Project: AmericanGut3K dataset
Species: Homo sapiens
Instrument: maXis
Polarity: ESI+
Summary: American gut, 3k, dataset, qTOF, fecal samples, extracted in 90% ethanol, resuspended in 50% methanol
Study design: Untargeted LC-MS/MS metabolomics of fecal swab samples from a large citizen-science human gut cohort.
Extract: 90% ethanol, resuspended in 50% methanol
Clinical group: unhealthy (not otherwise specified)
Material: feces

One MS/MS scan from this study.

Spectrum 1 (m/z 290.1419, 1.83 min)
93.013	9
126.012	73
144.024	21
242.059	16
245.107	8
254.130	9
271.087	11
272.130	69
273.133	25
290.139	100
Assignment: Losses from the precursor: H2O to 272.130. No confident formula. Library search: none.
